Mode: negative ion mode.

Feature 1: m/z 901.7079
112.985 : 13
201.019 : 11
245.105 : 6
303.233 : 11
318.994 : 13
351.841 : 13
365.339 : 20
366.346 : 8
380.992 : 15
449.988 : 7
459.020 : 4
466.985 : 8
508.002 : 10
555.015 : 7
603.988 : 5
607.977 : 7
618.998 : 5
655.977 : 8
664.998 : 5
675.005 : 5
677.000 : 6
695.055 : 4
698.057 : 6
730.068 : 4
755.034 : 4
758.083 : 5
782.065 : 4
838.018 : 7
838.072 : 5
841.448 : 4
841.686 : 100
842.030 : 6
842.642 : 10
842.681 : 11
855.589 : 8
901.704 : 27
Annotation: Losses from the precursor: C2H4O2 to 841.686. Best ion formula, uncertain: C51H99NO9P-. The selected precursor is its M+1 isotope peak. The spectrum may be mixed. tR 17.2 min. CE 20.

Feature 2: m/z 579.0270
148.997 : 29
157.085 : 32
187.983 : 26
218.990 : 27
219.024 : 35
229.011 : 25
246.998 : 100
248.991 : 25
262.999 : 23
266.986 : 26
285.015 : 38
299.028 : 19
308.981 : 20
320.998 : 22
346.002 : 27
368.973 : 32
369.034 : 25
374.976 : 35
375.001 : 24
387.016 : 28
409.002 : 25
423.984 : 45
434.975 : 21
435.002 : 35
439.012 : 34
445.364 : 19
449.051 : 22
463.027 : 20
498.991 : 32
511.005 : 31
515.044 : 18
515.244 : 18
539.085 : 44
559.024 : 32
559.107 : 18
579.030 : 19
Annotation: Best ion formula, uncertain: C15H21N2O18P2-. Confidence 0.69. tR 17.2 min. CE 20.
Possible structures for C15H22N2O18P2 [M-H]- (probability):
- 12% Uridine 5'-diphosphoglucuronic acid, O=C(O)C1OC(OP(=O)(O)OP(=O)(O)OCC2OC(n3ccc(=O)[nH]c3=O)C(O)C2O)C(O)C(O)C1O
- 88% none of these

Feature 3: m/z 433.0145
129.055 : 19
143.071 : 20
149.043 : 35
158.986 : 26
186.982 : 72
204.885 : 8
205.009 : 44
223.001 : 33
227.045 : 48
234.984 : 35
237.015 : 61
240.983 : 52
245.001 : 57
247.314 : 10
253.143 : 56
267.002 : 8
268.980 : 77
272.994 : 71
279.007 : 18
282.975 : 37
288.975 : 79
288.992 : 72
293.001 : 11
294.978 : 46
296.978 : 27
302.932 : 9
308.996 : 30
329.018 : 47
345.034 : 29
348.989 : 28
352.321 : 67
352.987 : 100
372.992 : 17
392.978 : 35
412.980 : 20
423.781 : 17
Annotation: Losses from the precursor: C2H4O2 to 372.992. No formula scored well. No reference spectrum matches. tR 17.5 min. CE 20.

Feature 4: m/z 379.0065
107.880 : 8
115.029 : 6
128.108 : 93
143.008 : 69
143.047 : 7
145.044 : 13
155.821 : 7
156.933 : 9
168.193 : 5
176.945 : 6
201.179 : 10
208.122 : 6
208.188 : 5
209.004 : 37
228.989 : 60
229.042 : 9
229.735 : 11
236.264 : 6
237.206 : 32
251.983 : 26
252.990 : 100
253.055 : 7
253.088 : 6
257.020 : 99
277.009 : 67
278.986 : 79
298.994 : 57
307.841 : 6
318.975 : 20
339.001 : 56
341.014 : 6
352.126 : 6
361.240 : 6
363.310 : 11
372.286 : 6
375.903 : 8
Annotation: No formula scored well. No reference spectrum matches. tR 17.6 min. CE 20.

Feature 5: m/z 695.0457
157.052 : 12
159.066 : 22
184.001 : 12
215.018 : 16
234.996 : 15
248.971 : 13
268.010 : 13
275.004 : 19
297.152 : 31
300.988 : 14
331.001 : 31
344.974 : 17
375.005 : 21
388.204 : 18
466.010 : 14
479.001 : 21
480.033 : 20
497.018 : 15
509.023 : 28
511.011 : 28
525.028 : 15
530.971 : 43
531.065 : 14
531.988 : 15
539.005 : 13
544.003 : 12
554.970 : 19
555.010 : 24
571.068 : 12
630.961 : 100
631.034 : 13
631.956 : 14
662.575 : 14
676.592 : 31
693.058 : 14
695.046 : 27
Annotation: No formula scored well. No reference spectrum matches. The spectrum may be mixed. tR 18.2 min. CE 20.

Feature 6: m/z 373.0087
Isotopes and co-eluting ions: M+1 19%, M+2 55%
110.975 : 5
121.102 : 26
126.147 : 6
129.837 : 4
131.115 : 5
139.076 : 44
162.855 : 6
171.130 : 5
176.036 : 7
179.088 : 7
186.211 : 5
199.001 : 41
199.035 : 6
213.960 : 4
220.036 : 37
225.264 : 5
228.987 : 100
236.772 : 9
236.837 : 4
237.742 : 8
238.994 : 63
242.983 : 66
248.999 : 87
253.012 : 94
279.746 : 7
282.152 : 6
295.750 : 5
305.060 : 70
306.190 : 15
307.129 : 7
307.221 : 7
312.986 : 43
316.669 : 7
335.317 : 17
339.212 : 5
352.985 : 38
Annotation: Losses from the precursor: C2H4O2 to 312.986. Ranked ion formulas (unconfirmed): C14H14ClN2O4S2- 0.55. The first would be C14H15ClN2O4S2 as [M-H]-. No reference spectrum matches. tR 18.2 min. CE 20.

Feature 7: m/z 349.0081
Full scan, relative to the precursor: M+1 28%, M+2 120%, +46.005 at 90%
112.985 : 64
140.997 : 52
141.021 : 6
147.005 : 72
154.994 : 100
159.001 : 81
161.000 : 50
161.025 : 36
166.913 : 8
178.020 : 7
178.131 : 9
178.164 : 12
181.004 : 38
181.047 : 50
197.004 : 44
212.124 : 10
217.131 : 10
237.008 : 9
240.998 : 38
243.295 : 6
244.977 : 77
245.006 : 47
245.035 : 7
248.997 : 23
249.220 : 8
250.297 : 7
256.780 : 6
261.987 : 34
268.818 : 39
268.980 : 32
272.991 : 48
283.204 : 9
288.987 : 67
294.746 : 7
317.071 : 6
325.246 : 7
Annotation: Losses from the precursor: C2H4O2 to 288.987. No formula scored well. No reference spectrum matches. tR 18.3 min. CE 20.

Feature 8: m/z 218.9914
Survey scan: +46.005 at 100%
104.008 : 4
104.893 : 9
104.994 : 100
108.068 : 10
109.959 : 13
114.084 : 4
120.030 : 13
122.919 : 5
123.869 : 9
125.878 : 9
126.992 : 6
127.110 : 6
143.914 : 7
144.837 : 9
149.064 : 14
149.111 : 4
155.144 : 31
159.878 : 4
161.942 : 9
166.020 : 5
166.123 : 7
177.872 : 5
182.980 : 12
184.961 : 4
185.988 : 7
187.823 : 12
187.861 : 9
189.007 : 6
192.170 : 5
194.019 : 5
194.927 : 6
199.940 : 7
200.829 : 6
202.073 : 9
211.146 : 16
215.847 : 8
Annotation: No formula scored well. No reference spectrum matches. tR 18.4 min. CE 40.

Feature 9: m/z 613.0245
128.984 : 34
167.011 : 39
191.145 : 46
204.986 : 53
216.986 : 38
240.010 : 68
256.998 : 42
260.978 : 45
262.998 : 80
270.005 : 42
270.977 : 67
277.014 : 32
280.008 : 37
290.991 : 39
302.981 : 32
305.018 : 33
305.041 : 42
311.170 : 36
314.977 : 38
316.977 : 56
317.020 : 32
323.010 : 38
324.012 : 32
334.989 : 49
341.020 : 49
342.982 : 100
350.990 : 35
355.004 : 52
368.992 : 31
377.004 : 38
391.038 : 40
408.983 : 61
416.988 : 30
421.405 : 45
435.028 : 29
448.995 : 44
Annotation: Ranked ion formulas (unconfirmed): C16H24ClN2O17P2- 0.18. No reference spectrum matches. tR 18.4 min. CE 40.

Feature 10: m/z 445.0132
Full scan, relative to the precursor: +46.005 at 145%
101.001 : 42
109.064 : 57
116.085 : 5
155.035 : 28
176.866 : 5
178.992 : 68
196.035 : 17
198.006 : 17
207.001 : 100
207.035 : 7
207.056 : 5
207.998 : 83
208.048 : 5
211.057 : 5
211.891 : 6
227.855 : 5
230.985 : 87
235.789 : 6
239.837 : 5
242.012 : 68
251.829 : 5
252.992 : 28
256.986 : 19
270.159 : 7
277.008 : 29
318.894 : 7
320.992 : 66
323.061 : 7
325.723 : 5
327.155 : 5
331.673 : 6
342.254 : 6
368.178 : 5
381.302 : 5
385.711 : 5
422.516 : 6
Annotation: Ranked ion formulas (unconfirmed): C14H13N4O9S2- 0.67. The first would be C14H14N4O9S2 as [M-H]-. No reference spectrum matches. tR 18.5 min. CE 40.

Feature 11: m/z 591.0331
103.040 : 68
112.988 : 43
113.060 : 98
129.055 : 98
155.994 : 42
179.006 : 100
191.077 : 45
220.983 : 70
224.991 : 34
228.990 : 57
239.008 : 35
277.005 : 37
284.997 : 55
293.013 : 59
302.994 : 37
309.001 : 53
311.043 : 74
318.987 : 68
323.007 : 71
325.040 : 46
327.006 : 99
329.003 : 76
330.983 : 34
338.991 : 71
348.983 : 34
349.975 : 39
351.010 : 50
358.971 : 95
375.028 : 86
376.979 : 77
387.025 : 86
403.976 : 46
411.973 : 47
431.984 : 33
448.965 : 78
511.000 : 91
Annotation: No formula scored well. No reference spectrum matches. The spectrum may be mixed. tR 18.7 min. CE 40.

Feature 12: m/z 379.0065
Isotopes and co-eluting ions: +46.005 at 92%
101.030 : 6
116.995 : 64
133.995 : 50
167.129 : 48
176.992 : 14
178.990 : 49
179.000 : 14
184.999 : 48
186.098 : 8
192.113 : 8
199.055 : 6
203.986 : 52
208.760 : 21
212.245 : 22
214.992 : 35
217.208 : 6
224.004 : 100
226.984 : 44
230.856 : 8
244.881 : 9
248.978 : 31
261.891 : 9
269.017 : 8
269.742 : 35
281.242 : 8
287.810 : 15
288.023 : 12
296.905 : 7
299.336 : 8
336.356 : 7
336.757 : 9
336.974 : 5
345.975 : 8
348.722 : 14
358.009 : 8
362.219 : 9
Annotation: No formula scored well. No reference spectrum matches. tR 18.8 min. CE 40.

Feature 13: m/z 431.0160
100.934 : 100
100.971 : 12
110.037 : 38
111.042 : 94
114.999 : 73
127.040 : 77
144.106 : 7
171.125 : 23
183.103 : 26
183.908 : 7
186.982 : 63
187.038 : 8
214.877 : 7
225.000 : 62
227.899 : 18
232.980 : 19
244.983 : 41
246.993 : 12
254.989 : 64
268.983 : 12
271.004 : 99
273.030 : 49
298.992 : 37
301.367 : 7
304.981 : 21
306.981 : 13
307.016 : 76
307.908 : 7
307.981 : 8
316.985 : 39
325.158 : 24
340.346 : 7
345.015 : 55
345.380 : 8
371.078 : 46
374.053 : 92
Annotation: Losses from the precursor: C3H2O3 to 345.015. No formula scored well. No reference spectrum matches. tR 18.8 min. CE 20.

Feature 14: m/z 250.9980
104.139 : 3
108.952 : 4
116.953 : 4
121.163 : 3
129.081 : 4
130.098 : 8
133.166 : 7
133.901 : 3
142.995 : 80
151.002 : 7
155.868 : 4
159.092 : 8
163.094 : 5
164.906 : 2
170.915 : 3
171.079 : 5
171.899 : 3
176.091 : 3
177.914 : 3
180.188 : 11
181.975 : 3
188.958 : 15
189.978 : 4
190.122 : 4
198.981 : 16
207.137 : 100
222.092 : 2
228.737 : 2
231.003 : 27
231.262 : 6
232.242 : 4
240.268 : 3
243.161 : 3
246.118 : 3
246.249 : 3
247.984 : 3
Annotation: No formula scored well. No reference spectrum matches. tR 19.0 min. CE 20.

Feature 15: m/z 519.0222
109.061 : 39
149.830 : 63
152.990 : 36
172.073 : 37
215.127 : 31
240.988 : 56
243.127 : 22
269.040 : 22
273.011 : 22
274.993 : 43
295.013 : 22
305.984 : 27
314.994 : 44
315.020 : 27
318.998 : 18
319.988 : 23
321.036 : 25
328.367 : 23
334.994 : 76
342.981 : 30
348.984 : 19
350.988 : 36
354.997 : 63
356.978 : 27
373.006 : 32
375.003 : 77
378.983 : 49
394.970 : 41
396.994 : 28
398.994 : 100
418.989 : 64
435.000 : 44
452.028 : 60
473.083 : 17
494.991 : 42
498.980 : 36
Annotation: No formula scored well. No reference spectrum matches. tR 19.1 min. CE 20.

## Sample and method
Instrument: Agilent 6560 Ion Mobility
Run type: pooled QC
Method: negative mode, DDA, reversed phase lipidomics
Run details: material: Kidney; chromatography: Reversed phase; Thermo Hypersil GOLD aQ (100 x 2.1mm,1.9um)
Data set: Hypertonic stress promotes intracellular lipid accumulation via glutamine anaplerosis
Repository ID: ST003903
